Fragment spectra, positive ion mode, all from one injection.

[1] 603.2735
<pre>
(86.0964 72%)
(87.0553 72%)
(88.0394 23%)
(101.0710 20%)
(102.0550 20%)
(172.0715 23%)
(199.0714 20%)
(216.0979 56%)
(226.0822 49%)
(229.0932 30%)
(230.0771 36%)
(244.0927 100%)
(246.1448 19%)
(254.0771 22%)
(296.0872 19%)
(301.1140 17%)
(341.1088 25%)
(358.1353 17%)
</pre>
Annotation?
Best ion formula, uncertain: C23H39N8O11+. Eluted at 2.4 min.
Fragment ions: 301.1140 C11H17N4O6+; 296.0872 C12H14N3O6+; 254.0771 C10H12N3O5+; 246.1448 C10H20N3O4+; 244.0927 C9H14N3O5+; 230.0771 C8H12N3O5+; 229.0932 C8H13N4O4+; 226.0822 C9H12N3O4+; 216.0979 C8H14N3O4+; 199.0714 C8H11N2O4+; 172.0715 C6H10N3O3+; 102.0550 C4H8NO2+; 101.0710 C4H9N2O+; 88.0394 C3H6NO2+; 87.0553 C3H7N2O+; 86.0964 C5H12N+

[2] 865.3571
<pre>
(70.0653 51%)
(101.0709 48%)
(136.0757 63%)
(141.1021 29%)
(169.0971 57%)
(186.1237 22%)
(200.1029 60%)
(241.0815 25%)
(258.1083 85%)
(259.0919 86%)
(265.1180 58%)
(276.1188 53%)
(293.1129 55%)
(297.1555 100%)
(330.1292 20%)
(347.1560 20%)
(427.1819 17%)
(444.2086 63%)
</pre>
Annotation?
By mass alone: 169.0971 C8H13N2O2+, 141.1021 C7H13N2O+, 136.0757 C8H10NO+, 101.0709 C4H9N2O+, 70.0653 C4H8N+. No formula scored well. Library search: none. Eluted at 2.4 min.

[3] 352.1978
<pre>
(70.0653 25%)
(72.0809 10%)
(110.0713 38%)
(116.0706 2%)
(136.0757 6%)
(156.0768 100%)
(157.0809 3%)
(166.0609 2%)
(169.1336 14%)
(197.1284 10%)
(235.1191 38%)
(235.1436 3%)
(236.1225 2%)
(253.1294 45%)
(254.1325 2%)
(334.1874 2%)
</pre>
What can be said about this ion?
Tentatively CC(C)C(N)C(=O)N1CCCC1C(=O)NC(Cc1cnc[nH]1)C(=O)O or a related isomer (C16H25N5O4, [M+H]+). Eluted at 2.4 min.
Candidates for C16H25N5O4 [M+H]+, with the chance of each: CC(C)C(N)C(=O)N1CCCC1C(=O)NC(Cc1cnc[nH]1)C(=O)O (0.36); none of these (0.64)
Fragment ions: 253.1294 C11H17N4O3+; 235.1191 C11H15N4O2+; 197.1284 C10H17N2O2+; 169.1336 C9H17N2O+; 156.0768 C6H10N3O2+; 136.0757 C8H10NO+; 110.0713 C5H8N3+; 72.0809 C4H10N+; 70.0653 C4H8N+

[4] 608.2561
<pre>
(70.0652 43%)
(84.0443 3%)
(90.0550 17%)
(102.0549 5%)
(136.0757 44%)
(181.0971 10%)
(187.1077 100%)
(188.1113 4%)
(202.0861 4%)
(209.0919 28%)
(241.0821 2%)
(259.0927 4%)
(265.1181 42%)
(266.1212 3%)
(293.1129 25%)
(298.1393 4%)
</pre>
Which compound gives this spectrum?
By mass alone: 136.0757 C8H10NO+, 102.0549 C4H8NO2+, 90.0550 C3H8NO2+, 70.0652 C4H8N+. No formula scored well. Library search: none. Eluted at 2.4 min.

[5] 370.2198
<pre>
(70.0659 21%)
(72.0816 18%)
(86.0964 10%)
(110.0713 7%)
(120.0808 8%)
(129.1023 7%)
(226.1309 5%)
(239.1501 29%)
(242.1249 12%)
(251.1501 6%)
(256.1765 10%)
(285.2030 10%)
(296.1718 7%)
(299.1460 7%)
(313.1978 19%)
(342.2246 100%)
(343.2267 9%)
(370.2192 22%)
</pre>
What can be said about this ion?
Neutral losses: CO to 342.2246. By mass alone: 129.1023 C6H13N2O+, 120.0808 C8H10N+, 110.0713 C5H8N3+, 86.0964 C5H12N+. No formula scored well. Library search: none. Eluted at 2.4 min.

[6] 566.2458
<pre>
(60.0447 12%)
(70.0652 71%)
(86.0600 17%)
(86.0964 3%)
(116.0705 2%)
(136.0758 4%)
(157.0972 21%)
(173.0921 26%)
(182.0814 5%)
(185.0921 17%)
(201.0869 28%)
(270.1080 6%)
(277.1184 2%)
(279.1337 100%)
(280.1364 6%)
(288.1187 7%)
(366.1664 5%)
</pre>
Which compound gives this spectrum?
Best ion formula, uncertain: C25H36N5O10+. Eluted at 2.5 min.
Fragment ions: 366.1664 C17H24N3O6+; 288.1187 C11H18N3O6+; 279.1337 C14H19N2O4+; 270.1080 C11H16N3O5+; 201.0869 C8H13N2O4+; 185.0921 C8H13N2O3+; 182.0814 C9H12NO3+; 173.0921 C7H13N2O3+; 157.0972 C7H13N2O2+; 86.0600 C4H8NO+; 70.0652 C4H8N+; 60.0447 C2H6NO+

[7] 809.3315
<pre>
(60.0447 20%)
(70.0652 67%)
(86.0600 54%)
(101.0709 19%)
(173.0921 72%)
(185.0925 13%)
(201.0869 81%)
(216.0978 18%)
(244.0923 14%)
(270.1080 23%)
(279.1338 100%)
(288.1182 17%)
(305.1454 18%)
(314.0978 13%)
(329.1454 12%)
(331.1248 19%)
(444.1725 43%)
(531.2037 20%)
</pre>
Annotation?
By mass alone: 173.0921 C7H13N2O3+, 101.0709 C4H9N2O+, 86.0600 C4H8NO+, 70.0652 C4H8N+, 60.0447 C2H6NO+. No formula scored well. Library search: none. Eluted at 2.5 min.

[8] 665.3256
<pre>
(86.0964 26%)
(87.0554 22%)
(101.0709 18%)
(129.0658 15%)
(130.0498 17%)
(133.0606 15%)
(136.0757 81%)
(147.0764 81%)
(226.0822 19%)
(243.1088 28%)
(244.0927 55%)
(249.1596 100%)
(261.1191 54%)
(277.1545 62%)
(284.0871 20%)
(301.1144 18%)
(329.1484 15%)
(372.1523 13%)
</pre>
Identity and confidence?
Best ion formula, uncertain: C29H45N8O10+. Eluted at 2.5 min.
Fragment ions: 372.1523 C14H22N5O7+; 329.1484 C16H19N5O3+•; 301.1144 C11H17N4O6+; 284.0871 C11H14N3O6+; 277.1545 C15H21N2O3+; 261.1191 C9H17N4O5+; 249.1596 C14H21N2O2+; 244.0927 C9H14N3O5+; 243.1088 C9H15N4O4+; 226.0822 C9H12N3O4+; 147.0764 C5H11N2O3+; 136.0757 C8H10NO+; 133.0606 C4H9N2O3+; 130.0498 C5H8NO3+; 129.0658 C5H9N2O2+; 101.0709 C4H9N2O+; 87.0554 C3H7N2O+; 86.0964 C5H12N+

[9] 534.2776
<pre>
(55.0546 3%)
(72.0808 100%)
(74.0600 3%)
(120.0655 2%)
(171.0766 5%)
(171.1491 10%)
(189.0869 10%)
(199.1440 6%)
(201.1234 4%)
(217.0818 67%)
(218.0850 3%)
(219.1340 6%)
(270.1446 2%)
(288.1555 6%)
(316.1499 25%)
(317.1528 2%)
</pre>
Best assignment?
Best ion formula, uncertain: C22H40N5O10+. Eluted at 2.5 min.
Fragment ions: 316.1499 C13H22N3O6+; 288.1555 C12H22N3O5+; 219.1340 C9H19N2O4+; 217.0818 C8H13N2O5+; 199.1440 C10H19N2O2+; 189.0869 C7H13N2O4+; 171.1491 C9H19N2O+; 171.0766 C7H11N2O3+; 72.0808 C4H10N+

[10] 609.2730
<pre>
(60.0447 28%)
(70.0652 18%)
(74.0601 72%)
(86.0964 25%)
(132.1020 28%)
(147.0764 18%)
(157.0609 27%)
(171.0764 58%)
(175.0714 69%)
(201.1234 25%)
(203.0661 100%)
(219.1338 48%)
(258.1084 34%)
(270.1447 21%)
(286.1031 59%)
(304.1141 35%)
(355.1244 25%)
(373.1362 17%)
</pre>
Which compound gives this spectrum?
By mass alone: 171.0764 C7H11N2O3+, 157.0609 C6H9N2O3+, 147.0764 C5H11N2O3+, 132.1020 C6H14NO2+, 86.0964 C5H12N+, 74.0601 C3H8NO+, 70.0652 C4H8N+, 60.0447 C2H6NO+. No formula scored well. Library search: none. Eluted at 2.5 min.

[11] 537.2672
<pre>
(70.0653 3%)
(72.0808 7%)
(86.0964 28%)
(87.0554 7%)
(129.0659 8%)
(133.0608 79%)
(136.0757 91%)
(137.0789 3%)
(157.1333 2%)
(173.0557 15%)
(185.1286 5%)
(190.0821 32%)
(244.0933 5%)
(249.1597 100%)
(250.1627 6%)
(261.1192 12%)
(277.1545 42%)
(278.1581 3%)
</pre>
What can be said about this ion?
Best ion formula, uncertain: C24H37N6O8+. Eluted at 2.5 min.
Fragment ions: 277.1545 C15H21N2O3+; 261.1192 C9H17N4O5+; 249.1597 C14H21N2O2+; 244.0933 C9H14N3O5+; 190.0821 C6H12N3O4+; 185.1286 C9H17N2O2+; 173.0557 C6H9N2O4+; 136.0757 C8H10NO+; 133.0608 C4H9N2O3+; 129.0659 C5H9N2O2+; 87.0554 C3H7N2O+; 86.0964 C5H12N+; 72.0808 C4H10N+

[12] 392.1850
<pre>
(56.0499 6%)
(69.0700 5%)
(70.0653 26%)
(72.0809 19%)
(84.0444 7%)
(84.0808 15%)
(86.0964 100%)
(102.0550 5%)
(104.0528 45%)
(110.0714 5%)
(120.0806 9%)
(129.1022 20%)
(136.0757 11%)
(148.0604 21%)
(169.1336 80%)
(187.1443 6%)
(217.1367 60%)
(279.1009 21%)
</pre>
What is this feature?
Tentatively Leu-Met-Glu, CSCCC(NC(=O)C(N)CC(C)C)C(=O)NC(CCC(=O)O)C(=O)O or a related isomer (C16H29N3O6S, [M+H]+). Eluted at 2.5 min.
Candidates for C16H29N3O6S [M+H]+, with the chance of each: Leu-Met-Glu, CSCCC(NC(=O)C(N)CC(C)C)C(=O)NC(CCC(=O)O)C(=O)O (0.13); none of these (0.87)
Fragment ions: 279.1009 C10H19N2O5S+; 217.1367 C10H21N2OS+; 187.1443 C9H19N2O2+; 169.1336 C9H17N2O+; 148.0604 C5H10NO4+; 136.0757 C8H10NO+; 129.1022 C6H13N2O+; 120.0806 C8H10N+; 110.0714 C5H8N3+; 104.0528 C4H10NS+; 102.0550 C4H8NO2+; 86.0964 C5H12N+; 84.0808 C5H10N+; 84.0444 C4H6NO+; 72.0809 C4H10N+; 70.0653 C4H8N+; 69.0700 C5H9+; 56.0499 C3H6N+

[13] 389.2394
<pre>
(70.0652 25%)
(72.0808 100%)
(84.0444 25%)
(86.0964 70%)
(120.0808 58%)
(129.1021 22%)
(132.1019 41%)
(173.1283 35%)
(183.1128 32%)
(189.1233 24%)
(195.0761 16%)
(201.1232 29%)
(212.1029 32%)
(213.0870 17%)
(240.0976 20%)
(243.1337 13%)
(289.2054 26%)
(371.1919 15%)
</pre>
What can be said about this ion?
Likely formula C17H32N4O6 ([M+H]+, ion C17H33N4O6+). A better scan would help confirm this. Eluted at 2.5 min.
Fragment ions: 243.1337 C11H19N2O4+; 213.0870 C9H13N2O4+; 212.1029 C9H14N3O3+; 201.1232 C9H17N2O3+; 195.0761 C9H11N2O3+; 189.1233 C8H17N2O3+; 183.1128 C9H15N2O2+; 173.1283 C8H17N2O2+; 132.1019 C6H14NO2+; 129.1021 C6H13N2O+; 120.0808 C8H10N+; 86.0964 C5H12N+; 84.0444 C4H6NO+; 72.0808 C4H10N+; 70.0652 C4H8N+

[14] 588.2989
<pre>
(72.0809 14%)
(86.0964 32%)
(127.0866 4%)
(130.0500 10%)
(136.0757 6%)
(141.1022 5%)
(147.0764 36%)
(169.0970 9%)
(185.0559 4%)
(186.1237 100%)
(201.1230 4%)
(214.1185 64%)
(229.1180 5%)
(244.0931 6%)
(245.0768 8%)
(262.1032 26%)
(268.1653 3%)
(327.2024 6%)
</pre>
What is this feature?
Best ion formula, uncertain: C24H42N7O10+. Eluted at 2.5 min.
Fragment ions: 262.1032 C9H16N3O6+; 245.0768 C9H13N2O6+; 244.0931 C9H14N3O5+; 229.1180 C10H17N2O4+; 214.1185 C9H16N3O3+; 186.1237 C8H16N3O2+; 169.0970 C8H13N2O2+; 147.0764 C5H11N2O3+; 141.1022 C7H13N2O+; 136.0757 C8H10NO+; 130.0500 C5H8NO3+; 86.0964 C5H12N+; 72.0809 C4H10N+

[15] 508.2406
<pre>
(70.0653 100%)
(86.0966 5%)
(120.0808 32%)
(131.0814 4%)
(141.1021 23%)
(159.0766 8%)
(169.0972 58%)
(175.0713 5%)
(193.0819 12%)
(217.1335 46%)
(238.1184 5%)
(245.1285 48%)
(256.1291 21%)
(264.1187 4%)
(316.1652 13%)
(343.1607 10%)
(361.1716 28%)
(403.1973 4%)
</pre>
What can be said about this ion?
Likely formula C23H33N5O8 ([M+H]+, ion C23H34N5O8+). Likely class: Polypeptides. Eluted at 2.5 min.
Candidates for C23H33N5O8 [M+H]+, with the chance of each: CC(NC(=O)C(N)Cc1ccccc1)C(=O)N1CCCC1C(=O)NC(CO)C(=O)NC(CO)C(=O)O (0.11); CC(NC(=O)C(CO)NC(=O)C(Cc1ccccc1)NC(=O)C1CCCN1)C(=O)NC(CO)C(=O)O (in silico) (0.09); none of these (0.80)
Fragment ions: 361.1716 C14H25N4O7+; 343.1607 C14H23N4O6+; 316.1652 C17H22N3O3+; 256.1291 C11H18N3O4+; 245.1285 C14H17N2O2+; 238.1184 C11H16N3O3+; 217.1335 C13H17N2O+; 193.0819 C6H13N2O5+; 175.0713 C6H11N2O4+; 169.0972 C8H13N2O2+; 159.0766 C6H11N2O3+; 141.1021 C7H13N2O+; 120.0808 C8H10N+; 86.0966 C5H12N+; 70.0653 C4H8N+

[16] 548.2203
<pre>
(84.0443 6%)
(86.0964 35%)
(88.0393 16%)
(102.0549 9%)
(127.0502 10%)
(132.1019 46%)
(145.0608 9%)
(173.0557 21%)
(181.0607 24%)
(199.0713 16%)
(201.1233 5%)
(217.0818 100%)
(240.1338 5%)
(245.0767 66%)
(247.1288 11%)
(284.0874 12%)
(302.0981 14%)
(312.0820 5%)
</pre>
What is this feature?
Best ion formula, uncertain: C21H34N5O12+. Eluted at 2.6 min.
Candidates for C21H33N5O12 [M+H]+, with the chance of each: CC(C)CC(N)C(=O)NC(CC(=O)O)C(=O)NC(CCC(=O)O)C(=O)NCC(=O)NC(CC(=O)O)C(=O)O (0.21); CC(C)CC(NC(=O)CNC(=O)C(CCC(=O)O)NC(=O)C(N)CC(=O)O)C(=O)NC(CC(=O)O)C(=O)O (in silico) (0.05); none of these (0.74)
Fragment ions: 312.0820 C12H14N3O7+; 302.0981 C11H16N3O7+; 284.0874 C11H14N3O6+; 247.1288 C10H19N2O5+; 245.0767 C9H13N2O6+; 240.1338 C11H18N3O3+; 217.0818 C8H13N2O5+; 201.1233 C9H17N2O3+; 199.0713 C8H11N2O4+; 181.0607 C8H9N2O3+; 173.0557 C6H9N2O4+; 145.0608 C5H9N2O3+; 132.1019 C6H14NO2+; 127.0502 C5H7N2O2+; 102.0549 C4H8NO2+; 88.0393 C3H6NO2+; 86.0964 C5H12N+; 84.0443 C4H6NO+

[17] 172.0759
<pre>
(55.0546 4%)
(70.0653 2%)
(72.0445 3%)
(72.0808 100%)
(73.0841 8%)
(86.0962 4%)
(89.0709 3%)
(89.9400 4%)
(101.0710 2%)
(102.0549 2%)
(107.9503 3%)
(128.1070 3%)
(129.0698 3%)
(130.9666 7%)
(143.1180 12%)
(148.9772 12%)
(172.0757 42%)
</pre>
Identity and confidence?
Candidate ion formulas, none certain: C11H10NO+ (score 0.82, explains 40%). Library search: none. Eluted at 2.6 min.

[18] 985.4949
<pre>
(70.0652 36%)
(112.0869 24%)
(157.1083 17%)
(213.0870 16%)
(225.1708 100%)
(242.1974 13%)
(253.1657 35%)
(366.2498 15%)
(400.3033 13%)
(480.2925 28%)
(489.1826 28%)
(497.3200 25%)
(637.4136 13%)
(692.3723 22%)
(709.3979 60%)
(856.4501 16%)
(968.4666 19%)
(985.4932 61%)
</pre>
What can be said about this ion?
Neutral losses: NH3 to 968.4666, C5H7NO3 to 856.4501. By mass alone: 157.1083 C6H13N4O+, 112.0869 C5H10N3+, 70.0652 C4H8N+. No formula scored well. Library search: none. Eluted at 2.6 min.

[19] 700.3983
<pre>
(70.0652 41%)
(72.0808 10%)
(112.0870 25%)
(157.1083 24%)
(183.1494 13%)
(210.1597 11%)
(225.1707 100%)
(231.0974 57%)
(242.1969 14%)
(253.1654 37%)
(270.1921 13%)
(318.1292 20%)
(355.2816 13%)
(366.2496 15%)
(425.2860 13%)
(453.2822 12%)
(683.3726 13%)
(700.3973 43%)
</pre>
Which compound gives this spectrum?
Neutral losses: NH3 to 683.3726. By mass alone: 157.1083 C6H13N4O+, 112.0870 C5H10N3+, 72.0808 C4H10N+, 70.0652 C4H8N+. No formula scored well. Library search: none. Eluted at 2.6 min.

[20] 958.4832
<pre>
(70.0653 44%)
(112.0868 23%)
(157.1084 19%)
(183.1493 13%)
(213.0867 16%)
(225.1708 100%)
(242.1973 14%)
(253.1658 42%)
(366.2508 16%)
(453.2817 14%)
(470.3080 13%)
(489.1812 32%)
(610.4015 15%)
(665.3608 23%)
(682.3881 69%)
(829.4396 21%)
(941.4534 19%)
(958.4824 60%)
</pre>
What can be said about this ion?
Neutral losses: C5H7NO3 to 829.4396. By mass alone: 157.1084 C6H13N4O+, 112.0868 C5H10N3+, 70.0653 C4H8N+. No formula scored well. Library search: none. Eluted at 2.7 min.

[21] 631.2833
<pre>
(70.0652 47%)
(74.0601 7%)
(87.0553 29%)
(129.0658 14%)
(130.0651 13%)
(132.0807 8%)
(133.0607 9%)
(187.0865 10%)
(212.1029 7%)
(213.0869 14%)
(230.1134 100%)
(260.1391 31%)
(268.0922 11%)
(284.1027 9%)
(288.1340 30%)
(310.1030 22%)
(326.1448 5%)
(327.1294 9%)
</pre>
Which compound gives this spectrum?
Best ion formula, uncertain: C28H39N8O9+. Eluted at 2.7 min.
Candidates for C28H38N8O9 [M+H]+, with the chance of each: CC(O)C(NC(=O)C(Cc1c[nH]c2ccccc12)NC(=O)C(N)CC(N)=O)C(=O)NC(CC(N)=O)C(=O)N1CCCC1C(=O)O (in silico) (0.11); none of these (0.89)
Fragment ions: 327.1294 C13H19N4O6+; 310.1030 C13H16N3O6+; 288.1340 C15H18N3O3+; 284.1027 C15H14N3O3+; 268.0922 C11H14N3O5+; 260.1391 C14H18N3O2+; 230.1134 C9H16N3O4+; 213.0869 C9H13N2O4+; 212.1029 C9H14N3O3+; 187.0865 C11H11N2O+; 133.0607 C4H9N2O3+; 132.0807 C9H10N+; 130.0651 C9H8N+; 129.0658 C5H9N2O2+; 87.0553 C3H7N2O+; 74.0601 C3H8NO+; 70.0652 C4H8N+

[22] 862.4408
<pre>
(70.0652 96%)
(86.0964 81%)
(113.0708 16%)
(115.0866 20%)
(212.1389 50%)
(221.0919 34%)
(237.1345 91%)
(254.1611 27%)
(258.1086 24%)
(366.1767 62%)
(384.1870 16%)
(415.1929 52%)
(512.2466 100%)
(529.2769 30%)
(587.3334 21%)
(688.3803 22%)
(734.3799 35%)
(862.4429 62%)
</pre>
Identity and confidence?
By mass alone: 115.0866 C5H11N2O+, 113.0708 C5H9N2O+, 86.0964 C5H12N+, 70.0652 C4H8N+. No formula scored well. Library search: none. Eluted at 2.7 min.

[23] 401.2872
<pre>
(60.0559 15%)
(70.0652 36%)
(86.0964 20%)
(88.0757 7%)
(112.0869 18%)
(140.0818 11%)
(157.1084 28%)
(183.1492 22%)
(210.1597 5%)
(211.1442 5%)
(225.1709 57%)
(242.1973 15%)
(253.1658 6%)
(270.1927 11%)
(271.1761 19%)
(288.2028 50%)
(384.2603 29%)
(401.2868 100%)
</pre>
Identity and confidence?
Tentatively Arg-Ile-Ile, CCC(C)C(NC(=O)C(NC(=O)C(N)CCCN=C(N)N)C(C)CC)C(=O)O or a related isomer (C18H36N6O4, [M+H]+). Likely class: Polypeptides. Eluted at 2.7 min.
Fragment ions: 401.2868 C18H37N6O4+ precursor; 384.2603 C18H34N5O4+; 288.2028 C12H26N5O3+; 271.1761 C12H23N4O3+; 270.1927 C12H24N5O2+; 253.1658 C12H21N4O2+; 242.1973 C11H24N5O+; 225.1709 C11H21N4O+; 211.1442 C11H19N2O2+; 210.1597 C11H20N3O+; 183.1492 C10H19N2O+; 157.1084 C6H13N4O+; 140.0818 C6H10N3O+; 112.0869 C5H10N3+; 88.0757 C4H10NO+; 86.0964 C5H12N+; 70.0652 C4H8N+

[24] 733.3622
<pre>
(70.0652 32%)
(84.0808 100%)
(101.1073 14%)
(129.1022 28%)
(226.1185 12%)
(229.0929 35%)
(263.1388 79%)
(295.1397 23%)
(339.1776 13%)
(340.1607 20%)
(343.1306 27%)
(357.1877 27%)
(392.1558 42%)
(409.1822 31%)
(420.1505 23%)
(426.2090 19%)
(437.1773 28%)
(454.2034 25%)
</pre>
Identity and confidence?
By mass alone: 129.1022 C6H13N2O+, 101.1073 C5H13N2+, 84.0808 C5H10N+, 70.0652 C4H8N+. No formula scored well. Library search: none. Eluted at 2.7 min.

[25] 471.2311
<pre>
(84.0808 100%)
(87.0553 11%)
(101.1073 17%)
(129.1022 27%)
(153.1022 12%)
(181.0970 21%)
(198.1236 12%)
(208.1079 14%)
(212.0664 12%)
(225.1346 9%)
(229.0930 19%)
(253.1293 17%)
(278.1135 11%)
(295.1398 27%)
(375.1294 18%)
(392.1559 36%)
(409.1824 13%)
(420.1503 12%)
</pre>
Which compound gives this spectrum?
By mass alone: 153.1022 C8H13N2O+, 129.1022 C6H13N2O+, 101.1073 C5H13N2+, 87.0553 C3H7N2O+, 84.0808 C5H10N+. No formula scored well. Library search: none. Eluted at 2.7 min.

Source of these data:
Source given for the study: Mammalia
Acquired on: Q Exactive
Extract: 50% methanol
Material: in vitro digested food
Method: LC-MS/MS, Q Exactive, DDA
Project: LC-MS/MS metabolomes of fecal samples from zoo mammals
